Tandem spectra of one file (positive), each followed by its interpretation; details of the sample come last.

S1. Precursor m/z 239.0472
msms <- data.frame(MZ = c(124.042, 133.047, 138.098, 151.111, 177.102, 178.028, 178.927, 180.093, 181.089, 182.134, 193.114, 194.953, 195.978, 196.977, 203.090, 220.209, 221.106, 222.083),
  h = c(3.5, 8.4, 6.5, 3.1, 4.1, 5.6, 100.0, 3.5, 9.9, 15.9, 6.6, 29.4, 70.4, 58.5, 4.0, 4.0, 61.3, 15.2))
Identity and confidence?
Reads as inorganic or metal-containing ion. It comes off at 5176 s.

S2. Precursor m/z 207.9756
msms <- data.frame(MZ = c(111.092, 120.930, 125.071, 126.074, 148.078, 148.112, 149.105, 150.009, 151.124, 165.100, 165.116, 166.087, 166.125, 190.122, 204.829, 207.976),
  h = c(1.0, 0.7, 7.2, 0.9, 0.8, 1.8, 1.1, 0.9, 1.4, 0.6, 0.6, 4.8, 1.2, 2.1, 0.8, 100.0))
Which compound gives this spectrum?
No formula scored well. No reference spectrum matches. It comes off at 5167 s.

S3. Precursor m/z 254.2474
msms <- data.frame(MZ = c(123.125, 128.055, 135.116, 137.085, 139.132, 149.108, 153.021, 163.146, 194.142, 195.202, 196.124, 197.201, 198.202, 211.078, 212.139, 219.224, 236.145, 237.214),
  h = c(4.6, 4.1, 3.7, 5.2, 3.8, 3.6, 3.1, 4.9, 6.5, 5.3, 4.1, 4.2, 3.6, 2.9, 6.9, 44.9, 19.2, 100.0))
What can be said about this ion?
The ion is C16H32NO+. A better scan would help confirm this. Some main peaks are unassigned, so the spectrum may be mixed. It comes off at 5186 s.

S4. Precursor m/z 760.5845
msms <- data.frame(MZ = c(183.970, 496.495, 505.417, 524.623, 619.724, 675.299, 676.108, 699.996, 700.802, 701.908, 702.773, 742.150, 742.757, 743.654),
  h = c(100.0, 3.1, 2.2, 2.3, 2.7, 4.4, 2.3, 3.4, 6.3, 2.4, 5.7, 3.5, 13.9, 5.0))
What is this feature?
Ion formula probably C42H83NO8P+. A better scan would help confirm this. Some main peaks are unassigned, so the spectrum may be mixed. It comes off at 5172 s.

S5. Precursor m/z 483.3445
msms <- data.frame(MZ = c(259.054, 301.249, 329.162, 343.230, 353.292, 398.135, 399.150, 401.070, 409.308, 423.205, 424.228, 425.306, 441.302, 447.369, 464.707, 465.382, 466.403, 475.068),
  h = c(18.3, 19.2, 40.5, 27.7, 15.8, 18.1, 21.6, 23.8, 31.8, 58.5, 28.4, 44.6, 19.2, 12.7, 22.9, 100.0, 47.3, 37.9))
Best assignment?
Ion formula probably C29H48NaO4+. This ion alone may not settle the call. It comes off at 5173 s.

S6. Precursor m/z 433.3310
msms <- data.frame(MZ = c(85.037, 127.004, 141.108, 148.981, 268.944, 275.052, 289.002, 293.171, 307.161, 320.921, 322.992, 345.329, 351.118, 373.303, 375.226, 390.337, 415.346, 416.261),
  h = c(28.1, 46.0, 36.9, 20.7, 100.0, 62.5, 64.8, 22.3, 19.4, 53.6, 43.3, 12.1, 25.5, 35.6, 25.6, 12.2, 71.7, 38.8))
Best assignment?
Ion formula probably C27H45O4+. A better scan would help confirm this. Some main peaks are unassigned, so the spectrum may be mixed. It comes off at 5196 s.

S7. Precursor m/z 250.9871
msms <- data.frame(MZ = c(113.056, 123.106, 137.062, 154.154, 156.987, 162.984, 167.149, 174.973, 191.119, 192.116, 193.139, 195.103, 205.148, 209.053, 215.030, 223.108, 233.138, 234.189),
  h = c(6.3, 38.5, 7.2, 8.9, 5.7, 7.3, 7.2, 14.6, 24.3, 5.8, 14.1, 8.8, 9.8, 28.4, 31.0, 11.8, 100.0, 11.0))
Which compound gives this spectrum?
Reads as inorganic or metal-containing ion. A better scan would help confirm this. It comes off at 5195 s.

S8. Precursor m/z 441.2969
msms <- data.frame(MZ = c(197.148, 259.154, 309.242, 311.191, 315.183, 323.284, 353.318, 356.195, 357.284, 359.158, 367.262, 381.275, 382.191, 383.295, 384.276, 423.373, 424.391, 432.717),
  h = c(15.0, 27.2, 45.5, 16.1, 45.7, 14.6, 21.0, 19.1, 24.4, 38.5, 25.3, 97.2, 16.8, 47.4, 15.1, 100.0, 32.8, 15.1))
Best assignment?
Ion formula probably C26H42NaO4+. This ion alone may not settle the call. It comes off at 5174 s.

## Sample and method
Sample origin: Homo sapiens
Acquired on: LTQ Orbitrap Velos
Preparation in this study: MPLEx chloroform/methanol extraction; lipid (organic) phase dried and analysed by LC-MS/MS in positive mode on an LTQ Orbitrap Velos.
Time: 12 hours
Treatment: MERS-CoV delta16 mutant infection
Method: lipidomics, positive mode
Material: Calu-3 2B4 cells
Study: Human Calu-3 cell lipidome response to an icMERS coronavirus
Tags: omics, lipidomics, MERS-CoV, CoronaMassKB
